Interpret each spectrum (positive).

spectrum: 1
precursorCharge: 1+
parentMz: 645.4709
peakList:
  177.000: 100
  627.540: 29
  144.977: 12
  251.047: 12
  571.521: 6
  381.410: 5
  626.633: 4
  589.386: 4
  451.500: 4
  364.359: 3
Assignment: Tentative composition C39H65O7+. This scan alone may not settle the call. Some main peaks are unassigned, so the spectrum may be mixed. Retention 900 s.

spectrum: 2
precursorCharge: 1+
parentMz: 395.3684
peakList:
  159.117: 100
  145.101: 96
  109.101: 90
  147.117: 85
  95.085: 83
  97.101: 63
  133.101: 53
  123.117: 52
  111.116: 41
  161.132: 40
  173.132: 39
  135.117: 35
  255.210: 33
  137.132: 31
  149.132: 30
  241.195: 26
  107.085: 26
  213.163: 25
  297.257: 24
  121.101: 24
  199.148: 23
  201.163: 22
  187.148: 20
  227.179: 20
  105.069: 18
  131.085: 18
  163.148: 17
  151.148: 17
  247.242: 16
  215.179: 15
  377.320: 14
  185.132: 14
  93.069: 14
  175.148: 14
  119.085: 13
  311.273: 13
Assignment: By mass alone: 173.132 C13H17+, 163.148 C12H19+, 161.132 C12H17+, 159.117 C12H15+, 151.148 C11H19+, 149.132 C11H17+, 147.117 C11H15+, 145.101 C11H13+, 137.132 C10H17+, 135.117 C10H15+, 133.101 C10H13+, 131.085 C10H11+, 123.117 C9H15+, 121.101 C9H13+, 119.085 C9H11+, 111.116 C8H15+, 109.101 C8H13+, 107.085 C8H11+, 105.069 C8H9+, 97.101 C7H13+, 95.085 C7H11+, 93.069 C7H9+. Retention 898 s.

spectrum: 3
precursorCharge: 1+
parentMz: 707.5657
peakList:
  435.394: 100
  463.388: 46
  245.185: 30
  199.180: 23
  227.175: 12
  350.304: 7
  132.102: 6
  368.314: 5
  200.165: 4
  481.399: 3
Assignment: Candidate ion formulas, none certain: C38H80N2O7P+ (95% of fragment height). By mass alone: 132.102 C6H14NO2+. Retention 902 s.

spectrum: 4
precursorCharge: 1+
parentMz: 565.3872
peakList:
  221.080: 100  # C12H13O4+
  441.262: 65  # C27H37O5+
  293.138: 43  # C16H21O5+
  497.325: 34  # C31H45O5+ (loss of C5H8)
  239.091: 32  # C12H15O5+
  203.179: 21  # C15H23+
  373.200: 15  # C22H29O5+
  291.158: 15  # C17H23O4+
  425.268: 14  # C27H37O4+
  305.138: 13  # C17H21O5+
  565.379: 13
  361.199: 11  # C21H29O5+
  307.153: 10  # C17H23O5+
  109.101: 8  # C8H13+
  509.323: 7  # C32H45O5+ (loss of C4H8)
  343.190: 7  # C21H27O4+
  147.117: 7  # C11H15+
  363.216: 7  # C21H31O5+
  95.085: 7  # C7H11+
  423.253: 6  # C27H35O4+
  123.117: 6  # C9H15+
  275.126: 6  # C16H19O4+
  357.204: 5  # C22H29O4+
  547.530: 5
  289.143: 5  # C17H21O4+
  291.121: 5  # C16H19O5+
  149.132: 5  # C11H17+
  479.317: 5  # C31H43O4+ (loss of C5H10O)
  121.101: 4  # C9H13+
  385.201: 4  # C23H29O5+
  133.101: 4  # C10H13+
  135.116: 4  # C10H15+
  189.163: 4  # C14H21+
  215.178: 4
  107.085: 4
  277.142: 4
Assignment: Ion C36H53O5+, likely [M+H]+ of C36H52O5; structure open. Retention 904 s.
Structure candidates for C36H52O5 [M+H]+, most likely first: CCC(C)C(=O)C12C(=O)C3=C(OC(C)(C)C4OC34)C(CC=C(C)C)(CC(CC=C(C)C)C1(C)CCC=C(C)C)C2=O (in silico) 0.14; other 0.86

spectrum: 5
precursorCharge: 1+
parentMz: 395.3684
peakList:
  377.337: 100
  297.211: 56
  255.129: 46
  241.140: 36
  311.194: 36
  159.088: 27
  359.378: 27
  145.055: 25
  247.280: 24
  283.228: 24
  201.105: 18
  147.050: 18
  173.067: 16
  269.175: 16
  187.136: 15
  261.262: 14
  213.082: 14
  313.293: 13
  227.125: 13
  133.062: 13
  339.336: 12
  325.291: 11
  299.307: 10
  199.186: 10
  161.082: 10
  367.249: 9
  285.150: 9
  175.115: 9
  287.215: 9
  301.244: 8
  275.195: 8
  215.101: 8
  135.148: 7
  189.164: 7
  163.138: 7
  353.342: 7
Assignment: Tentative composition C29H47+. This scan alone may not settle the call. Some main peaks are unassigned, so the spectrum may be mixed. Retention 898 s.

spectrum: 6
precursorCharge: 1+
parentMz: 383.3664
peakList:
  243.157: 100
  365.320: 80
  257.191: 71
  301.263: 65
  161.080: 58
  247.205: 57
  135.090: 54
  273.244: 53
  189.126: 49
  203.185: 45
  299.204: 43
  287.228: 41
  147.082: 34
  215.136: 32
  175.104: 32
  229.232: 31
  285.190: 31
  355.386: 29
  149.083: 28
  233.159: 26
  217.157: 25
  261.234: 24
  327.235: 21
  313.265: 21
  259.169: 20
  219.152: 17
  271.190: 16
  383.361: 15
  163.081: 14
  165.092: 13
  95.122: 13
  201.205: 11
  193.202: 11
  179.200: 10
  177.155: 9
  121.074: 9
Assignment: Ion formula C28H47+; adduct and structure open. This scan alone may not settle the call. Some main peaks are unassigned, so the spectrum may be mixed. Retention 892 s.

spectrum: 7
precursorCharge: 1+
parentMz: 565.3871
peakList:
  221.080: 100  # C12H13O4+
  441.263: 92  # C27H37O5+
  293.138: 52  # C16H21O5+
  497.326: 37  # C31H45O5+ (loss of C5H8)
  291.158: 28  # C17H23O4+
  239.091: 25  # C12H15O5+
  373.199: 24  # C22H29O5+
  439.425: 22
  307.153: 21  # C17H23O5+
  361.199: 20  # C21H29O5+
  203.179: 18  # C15H23+
  509.325: 17  # C32H45O5+ (loss of C4H8)
  425.267: 15  # C27H37O4+
  357.205: 15  # C22H29O4+
  310.272: 14
  292.263: 14
  135.117: 14  # C10H15+
  343.189: 14  # C21H27O4+
  481.329: 12  # C31H45O4+ (loss of C5H8O)
  95.085: 12  # C7H11+
  109.101: 11  # C8H13+
  305.137: 11  # C17H21O5+
  376.393: 10
  363.216: 10  # C21H31O5+
  147.116: 9  # C11H15+
  289.144: 9  # C17H21O4+
  123.116: 8  # C9H15+
  133.100: 8  # C10H13+
  345.208: 7
  277.141: 7  # C16H21O4+
  423.252: 7  # C27H35O4+
  547.536: 7
  121.101: 7  # C9H13+
  355.190: 7  # C22H27O4+
  107.085: 7  # C8H11+
  547.373: 6
Assignment: Ion C36H53O5+, likely [M+H]+ of C36H52O5; structure open. Retention 885 s.
Structure candidates for C36H52O5 [M+H]+, most likely first: CCC(C)C(=O)C12C(=O)C3=C(OC(C)(C)C4OC34)C(CC=C(C)C)(CC(CC=C(C)C)C1(C)CCC=C(C)C)C2=O (in silico) 0.14; other 0.86

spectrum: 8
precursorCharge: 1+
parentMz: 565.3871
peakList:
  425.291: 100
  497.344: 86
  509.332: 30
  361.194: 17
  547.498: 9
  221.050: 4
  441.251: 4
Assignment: Tentative composition C36H53O5+. This scan alone may not settle the call. Some main peaks are unassigned, so the spectrum may be mixed. Retention 896 s.

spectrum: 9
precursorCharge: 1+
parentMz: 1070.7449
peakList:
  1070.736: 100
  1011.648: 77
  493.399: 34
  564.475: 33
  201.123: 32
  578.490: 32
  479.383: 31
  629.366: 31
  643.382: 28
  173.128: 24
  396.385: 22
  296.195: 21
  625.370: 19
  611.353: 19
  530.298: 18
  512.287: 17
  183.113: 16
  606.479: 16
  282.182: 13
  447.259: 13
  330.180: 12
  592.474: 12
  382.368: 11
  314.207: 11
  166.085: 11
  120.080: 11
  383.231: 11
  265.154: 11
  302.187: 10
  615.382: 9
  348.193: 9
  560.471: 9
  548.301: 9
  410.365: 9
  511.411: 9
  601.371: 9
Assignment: By mass alone: 173.128 C8H17N2O2+, 120.080 C8H10N+. Retention 892 s.

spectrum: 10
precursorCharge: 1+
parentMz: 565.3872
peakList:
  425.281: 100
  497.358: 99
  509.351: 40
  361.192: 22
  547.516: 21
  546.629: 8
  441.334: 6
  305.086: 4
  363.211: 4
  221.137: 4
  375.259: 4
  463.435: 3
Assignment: Tentative composition C36H53O5+. This scan alone may not settle the call. Some main peaks are unassigned, so the spectrum may be mixed. Retention 904 s.

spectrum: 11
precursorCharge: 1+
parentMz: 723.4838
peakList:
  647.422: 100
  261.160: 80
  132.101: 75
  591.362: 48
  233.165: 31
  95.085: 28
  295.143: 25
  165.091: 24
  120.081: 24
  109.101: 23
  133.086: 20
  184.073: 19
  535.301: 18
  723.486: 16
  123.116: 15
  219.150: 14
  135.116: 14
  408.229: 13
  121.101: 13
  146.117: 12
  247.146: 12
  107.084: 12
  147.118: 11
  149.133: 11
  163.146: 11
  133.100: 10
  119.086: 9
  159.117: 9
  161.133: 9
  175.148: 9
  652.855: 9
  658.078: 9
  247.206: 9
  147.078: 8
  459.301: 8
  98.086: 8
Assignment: By mass alone: 135.116 C10H15+, 133.100 C10H13+, 133.086 C6H13O3+, 132.101 C6H14NO2+, 123.116 C9H15+, 121.101 C9H13+, 120.081 C8H10N+, 119.086 C9H11+, 109.101 C8H13+, 107.084 C8H11+, 95.085 C7H11+. Often a marker: 133.086 (polyethylene glycol unit), 120.081 (phenylalanine immonium); isomers are possible. Retention 908 s.

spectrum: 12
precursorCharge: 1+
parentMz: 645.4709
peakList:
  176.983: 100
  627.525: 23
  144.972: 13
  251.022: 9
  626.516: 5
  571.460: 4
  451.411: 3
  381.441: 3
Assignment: Tentative composition C39H65O7+. This scan alone may not settle the call. Some main peaks are unassigned, so the spectrum may be mixed. Retention 889 s.

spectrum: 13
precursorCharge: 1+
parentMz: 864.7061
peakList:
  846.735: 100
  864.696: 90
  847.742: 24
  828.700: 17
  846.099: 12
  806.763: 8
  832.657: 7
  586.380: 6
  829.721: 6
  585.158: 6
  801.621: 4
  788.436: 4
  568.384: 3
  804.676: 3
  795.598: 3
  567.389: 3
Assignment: Tentative composition C55H94NO6+. This scan alone may not settle the call. Retention 898 s.

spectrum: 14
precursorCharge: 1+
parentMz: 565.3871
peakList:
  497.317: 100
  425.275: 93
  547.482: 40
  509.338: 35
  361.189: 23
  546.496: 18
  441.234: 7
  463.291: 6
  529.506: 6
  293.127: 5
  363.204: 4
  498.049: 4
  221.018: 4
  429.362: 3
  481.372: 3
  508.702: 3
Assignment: Tentative composition C36H53O5+. This scan alone may not settle the call. Some main peaks are unassigned, so the spectrum may be mixed. Retention 886 s.

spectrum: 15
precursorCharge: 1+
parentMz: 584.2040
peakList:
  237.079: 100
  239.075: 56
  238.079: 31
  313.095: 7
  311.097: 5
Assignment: Candidate ion formulas, none certain: C29H34N3O8S+ (100% of fragment height). Retention 896 s.

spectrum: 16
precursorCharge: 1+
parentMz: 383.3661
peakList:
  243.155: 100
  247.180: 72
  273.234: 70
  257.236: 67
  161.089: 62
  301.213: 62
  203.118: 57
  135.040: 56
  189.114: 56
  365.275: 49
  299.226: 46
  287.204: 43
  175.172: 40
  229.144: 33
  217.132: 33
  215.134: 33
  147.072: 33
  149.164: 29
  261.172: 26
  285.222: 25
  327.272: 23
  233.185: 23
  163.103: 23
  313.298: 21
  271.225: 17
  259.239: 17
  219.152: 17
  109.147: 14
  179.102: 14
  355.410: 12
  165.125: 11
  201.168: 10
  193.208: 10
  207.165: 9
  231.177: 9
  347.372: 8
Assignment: Ion formula C28H47+; adduct and structure open. This scan alone may not settle the call. Some main peaks are unassigned, so the spectrum may be mixed. Retention 902 s.

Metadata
Source given for the study: soil microbial community
Mass spectrometer: LTQ Orbitrap Velos Pro
Study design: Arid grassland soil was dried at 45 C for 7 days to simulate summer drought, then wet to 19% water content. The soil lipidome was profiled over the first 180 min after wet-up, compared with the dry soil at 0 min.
Sample: method: LC-MS/MS positive mode, reversed-phase lipidomics; time: 0 min after wet-up; material: arid grassland soil; treatment: dry soil, no rewetting
Title: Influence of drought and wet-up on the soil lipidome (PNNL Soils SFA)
